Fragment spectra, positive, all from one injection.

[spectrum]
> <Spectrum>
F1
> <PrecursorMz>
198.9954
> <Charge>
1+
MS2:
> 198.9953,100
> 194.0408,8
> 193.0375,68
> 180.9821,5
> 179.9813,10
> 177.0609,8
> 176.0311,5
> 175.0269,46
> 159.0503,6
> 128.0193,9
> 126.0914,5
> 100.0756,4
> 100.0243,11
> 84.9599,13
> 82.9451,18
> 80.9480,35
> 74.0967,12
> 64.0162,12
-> Formula: undetermined. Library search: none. RT = 24 s

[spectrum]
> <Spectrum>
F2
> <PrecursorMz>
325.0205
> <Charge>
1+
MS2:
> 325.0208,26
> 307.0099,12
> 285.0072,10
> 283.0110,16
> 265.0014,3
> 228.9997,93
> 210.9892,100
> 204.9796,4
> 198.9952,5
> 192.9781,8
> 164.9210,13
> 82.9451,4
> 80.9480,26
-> Mass differences fit H2O to 307.0099, C2H2O to 283.0110. Formula: undetermined. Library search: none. RT = 29 s

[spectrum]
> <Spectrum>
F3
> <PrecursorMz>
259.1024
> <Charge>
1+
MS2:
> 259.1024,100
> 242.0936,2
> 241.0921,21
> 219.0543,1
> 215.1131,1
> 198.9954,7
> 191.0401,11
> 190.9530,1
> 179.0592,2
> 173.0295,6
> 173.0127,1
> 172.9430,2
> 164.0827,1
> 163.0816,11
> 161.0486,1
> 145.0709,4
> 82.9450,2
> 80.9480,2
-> Mass differences fit H2O to 241.0921, C5H8 to 191.0401. Formula: undetermined. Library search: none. RT = 30 s

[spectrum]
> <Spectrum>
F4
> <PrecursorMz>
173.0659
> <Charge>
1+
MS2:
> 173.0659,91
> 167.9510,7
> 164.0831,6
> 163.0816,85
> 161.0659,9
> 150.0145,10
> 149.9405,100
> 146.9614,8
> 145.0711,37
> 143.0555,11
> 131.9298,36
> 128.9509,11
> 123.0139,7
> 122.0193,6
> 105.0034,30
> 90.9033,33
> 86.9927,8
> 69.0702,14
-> Mass differences fit CO to 145.0711, CH2O to 143.0555, C5H8 to 105.0034. Formula: undetermined. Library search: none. RT = 30 s

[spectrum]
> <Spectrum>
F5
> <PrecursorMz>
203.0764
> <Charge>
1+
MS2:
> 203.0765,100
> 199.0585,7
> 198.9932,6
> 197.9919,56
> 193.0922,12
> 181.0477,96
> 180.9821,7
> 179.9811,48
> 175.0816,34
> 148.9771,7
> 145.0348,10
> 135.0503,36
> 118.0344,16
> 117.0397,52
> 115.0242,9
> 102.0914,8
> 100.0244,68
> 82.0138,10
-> Mass differences fit CO to 175.0816. Formula: undetermined. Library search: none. RT = 32 s

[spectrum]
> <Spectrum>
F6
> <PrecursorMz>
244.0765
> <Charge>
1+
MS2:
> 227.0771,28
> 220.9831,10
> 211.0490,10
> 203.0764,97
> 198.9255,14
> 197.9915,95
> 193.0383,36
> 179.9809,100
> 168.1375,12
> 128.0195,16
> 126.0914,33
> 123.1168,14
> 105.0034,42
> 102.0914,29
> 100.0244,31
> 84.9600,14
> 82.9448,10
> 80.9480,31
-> Fragments with one fitting formula: 126.0914 C7H12NO+, 102.0914 C5H12NO+. Formula: undetermined. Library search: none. RT = 34 s

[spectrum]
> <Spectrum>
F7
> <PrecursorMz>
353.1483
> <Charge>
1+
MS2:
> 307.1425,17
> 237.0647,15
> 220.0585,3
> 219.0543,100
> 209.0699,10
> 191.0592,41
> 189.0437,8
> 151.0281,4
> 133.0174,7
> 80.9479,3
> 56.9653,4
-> Mass differences fit CH2O2 to 307.1425. Candidate ion formulas, none certain: C12H25N4O6S+ (score 0.15, explains 84%). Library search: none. RT = 35 s

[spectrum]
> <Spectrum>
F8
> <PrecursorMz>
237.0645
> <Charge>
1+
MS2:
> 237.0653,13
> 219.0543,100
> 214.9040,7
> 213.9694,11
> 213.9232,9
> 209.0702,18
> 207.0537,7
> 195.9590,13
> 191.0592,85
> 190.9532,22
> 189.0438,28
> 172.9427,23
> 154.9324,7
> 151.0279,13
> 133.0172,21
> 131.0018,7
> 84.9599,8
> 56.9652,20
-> Likely calcium adduct ion: CaC7H17O6+. RT = 38 s

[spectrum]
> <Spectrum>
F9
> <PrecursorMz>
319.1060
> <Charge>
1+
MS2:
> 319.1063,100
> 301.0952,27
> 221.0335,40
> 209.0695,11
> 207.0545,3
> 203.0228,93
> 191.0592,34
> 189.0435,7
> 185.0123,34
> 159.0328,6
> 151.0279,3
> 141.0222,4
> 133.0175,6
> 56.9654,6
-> Likely metal adduct ion. RT = 39 s

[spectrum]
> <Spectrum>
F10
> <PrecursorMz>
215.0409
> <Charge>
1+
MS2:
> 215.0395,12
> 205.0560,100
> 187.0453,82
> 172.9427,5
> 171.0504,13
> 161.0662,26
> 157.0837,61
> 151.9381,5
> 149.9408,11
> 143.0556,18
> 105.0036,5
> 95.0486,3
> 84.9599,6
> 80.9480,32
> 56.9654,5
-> Mass differences fit CO to 187.0453, CO2 to 171.0504. Formula: undetermined. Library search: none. RT = 40 s

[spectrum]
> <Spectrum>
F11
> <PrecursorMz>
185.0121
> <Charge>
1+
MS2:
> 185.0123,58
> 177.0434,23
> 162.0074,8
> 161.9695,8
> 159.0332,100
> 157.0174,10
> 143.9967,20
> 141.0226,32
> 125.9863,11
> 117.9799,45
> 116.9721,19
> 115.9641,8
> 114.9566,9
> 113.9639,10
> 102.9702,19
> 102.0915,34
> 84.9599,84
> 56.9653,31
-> Likely calcium adduct ion: CaC6H9O4+. RT = 45 s

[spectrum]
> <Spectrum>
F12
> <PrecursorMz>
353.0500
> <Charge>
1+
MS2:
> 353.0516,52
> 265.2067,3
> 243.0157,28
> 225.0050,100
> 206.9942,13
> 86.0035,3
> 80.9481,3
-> Candidate ion formulas, none certain: C12H15N2NaO7P+ (score 0.10, explains 77%). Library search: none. RT = 45 s

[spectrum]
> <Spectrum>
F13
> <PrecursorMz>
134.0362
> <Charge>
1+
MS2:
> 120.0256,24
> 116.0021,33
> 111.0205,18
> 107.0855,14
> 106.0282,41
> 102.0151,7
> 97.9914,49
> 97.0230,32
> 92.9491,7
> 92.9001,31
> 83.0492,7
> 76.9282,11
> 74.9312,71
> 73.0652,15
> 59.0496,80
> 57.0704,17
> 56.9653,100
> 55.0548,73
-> Fragments with one fitting formula: 59.0496 C3H7O+, 57.0704 C4H9+, 55.0548 C4H7+. Formula: undetermined. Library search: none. RT = 45 s

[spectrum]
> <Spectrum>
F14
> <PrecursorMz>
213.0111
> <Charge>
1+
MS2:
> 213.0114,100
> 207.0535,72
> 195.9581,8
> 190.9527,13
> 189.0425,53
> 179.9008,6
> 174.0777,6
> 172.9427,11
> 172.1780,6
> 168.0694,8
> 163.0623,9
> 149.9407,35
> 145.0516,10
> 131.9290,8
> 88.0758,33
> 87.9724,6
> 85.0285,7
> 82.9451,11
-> Formula: undetermined. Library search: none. RT = 46 s

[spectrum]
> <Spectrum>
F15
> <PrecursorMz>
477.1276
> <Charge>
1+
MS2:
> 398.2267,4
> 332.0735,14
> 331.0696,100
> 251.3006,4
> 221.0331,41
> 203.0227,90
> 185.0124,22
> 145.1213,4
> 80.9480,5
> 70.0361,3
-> Likely metal adduct ion. RT = 48 s

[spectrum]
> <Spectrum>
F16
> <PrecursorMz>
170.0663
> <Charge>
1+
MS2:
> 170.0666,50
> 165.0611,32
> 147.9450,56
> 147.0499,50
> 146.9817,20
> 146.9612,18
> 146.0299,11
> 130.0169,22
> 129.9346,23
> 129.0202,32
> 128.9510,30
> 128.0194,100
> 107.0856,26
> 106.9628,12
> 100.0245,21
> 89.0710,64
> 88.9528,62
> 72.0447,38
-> Mass differences fit C3H6 to 128.0194. Formula: undetermined. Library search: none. RT = 68 s

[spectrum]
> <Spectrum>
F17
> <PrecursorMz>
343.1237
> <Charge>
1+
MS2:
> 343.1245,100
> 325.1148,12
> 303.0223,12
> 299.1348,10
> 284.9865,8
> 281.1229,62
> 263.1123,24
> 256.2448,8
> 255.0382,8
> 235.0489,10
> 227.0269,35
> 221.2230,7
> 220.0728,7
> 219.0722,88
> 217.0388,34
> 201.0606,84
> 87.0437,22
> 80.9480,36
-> Mass differences fit CO2 to 299.1348. Fragments with one fitting formula: 87.0437 C4H7O2+. Formula: undetermined. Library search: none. RT = 96 s

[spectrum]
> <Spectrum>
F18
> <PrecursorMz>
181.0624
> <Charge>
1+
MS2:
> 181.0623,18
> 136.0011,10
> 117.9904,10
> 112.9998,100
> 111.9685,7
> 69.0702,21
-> Mass differences fit C5H8 to 112.9998. Best ion formula, uncertain: C8H14KO2+. Another ion of the same compound would help confirm this. RT = 103 s

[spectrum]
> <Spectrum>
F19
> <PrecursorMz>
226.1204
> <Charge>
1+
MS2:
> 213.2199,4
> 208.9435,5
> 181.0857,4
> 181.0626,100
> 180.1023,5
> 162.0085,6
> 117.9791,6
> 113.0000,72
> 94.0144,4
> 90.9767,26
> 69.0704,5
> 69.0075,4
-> Mass differences fit C2H7N to 181.0626. Candidate ion formulas, none certain: C8H21NO4P+ (score 0.50, explains 57%). If C8H21NO4P+: fragments: 181.0626 C6H14O4P+, 113.0000 CH6O4P+, 69.0704 C5H9+. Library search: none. RT = 104 s

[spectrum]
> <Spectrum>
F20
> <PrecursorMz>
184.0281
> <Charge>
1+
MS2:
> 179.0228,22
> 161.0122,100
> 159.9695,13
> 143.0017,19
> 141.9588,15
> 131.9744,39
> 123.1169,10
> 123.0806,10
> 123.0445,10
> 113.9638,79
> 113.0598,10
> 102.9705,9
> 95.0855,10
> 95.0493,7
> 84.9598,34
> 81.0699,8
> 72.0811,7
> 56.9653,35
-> Fragments with one fitting formula: 123.0445 C7H7O2+, 95.0493 C6H7O+. Formula: undetermined. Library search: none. RT = 120 s

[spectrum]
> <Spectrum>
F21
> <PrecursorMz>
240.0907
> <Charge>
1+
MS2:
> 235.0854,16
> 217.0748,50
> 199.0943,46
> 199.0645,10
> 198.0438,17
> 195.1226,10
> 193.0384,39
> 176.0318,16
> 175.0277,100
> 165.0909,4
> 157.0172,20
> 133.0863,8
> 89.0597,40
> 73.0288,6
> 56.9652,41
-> Mass differences fit C3H6 to 198.0438. Fragments with one fitting formula: 133.0863 C6H13O3+, 89.0597 C4H9O2+, 73.0288 C3H5O2+. Formula: undetermined. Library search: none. RT = 139 s

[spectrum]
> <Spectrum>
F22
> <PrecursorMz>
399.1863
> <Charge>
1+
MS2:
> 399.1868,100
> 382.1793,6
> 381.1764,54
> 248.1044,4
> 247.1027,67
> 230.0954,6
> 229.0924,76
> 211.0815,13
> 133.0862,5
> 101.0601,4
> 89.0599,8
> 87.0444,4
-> Mass differences fit H2O to 381.1764. Fragments with one fitting formula: 133.0862 C6H13O3+, 89.0599 C4H9O2+, 87.0444 C4H7O2+. Candidate ion formulas, none certain: C17H27N4O7+ (score 0.25, explains 85%). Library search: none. RT = 141 s

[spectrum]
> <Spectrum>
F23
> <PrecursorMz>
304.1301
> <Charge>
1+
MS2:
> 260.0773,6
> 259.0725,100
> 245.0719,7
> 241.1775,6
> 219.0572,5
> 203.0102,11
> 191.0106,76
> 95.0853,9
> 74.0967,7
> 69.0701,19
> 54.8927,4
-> Mass differences fit C2H7N to 259.0725. Fragments with one fitting formula: 95.0853 C7H11+, 74.0967 C4H12N+, 69.0701 C5H9+. Formula: undetermined. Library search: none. RT = 152 s

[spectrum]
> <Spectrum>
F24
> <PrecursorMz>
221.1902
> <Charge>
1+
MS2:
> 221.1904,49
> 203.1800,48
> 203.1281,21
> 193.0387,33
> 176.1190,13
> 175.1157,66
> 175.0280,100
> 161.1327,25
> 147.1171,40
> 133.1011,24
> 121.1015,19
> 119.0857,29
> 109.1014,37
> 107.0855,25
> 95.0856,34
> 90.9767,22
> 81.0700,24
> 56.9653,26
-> Mass differences fit H2O to 203.1800. Peaks explained: 203.1800 C15H23+, 147.1171 C11H15+. The ion is C15H25O+. RT = 157 s.
Candidates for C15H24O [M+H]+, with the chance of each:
- 0.30 b-Caryophyllene oxide, C=C1CCC2OC2(C)CCC2C1CC2(C)C
- 0.05 C=C1CCCC2(C)C1CCC1(C)OCCC12
- 0.65 not listed

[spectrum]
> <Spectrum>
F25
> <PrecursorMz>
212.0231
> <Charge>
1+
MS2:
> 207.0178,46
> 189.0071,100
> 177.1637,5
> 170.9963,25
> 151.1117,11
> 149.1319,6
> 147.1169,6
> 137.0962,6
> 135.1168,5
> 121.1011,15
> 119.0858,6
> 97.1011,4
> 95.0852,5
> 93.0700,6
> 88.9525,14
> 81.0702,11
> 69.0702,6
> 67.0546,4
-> Formula: undetermined. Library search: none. RT = 172 s

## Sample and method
Source given for the study: environmental samples
Mass spectrometer: Q Exactive
Preparation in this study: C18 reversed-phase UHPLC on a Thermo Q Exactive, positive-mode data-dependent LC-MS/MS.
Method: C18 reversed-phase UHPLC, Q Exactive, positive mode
Dataset: EMP 500 Metabolomics
Accession: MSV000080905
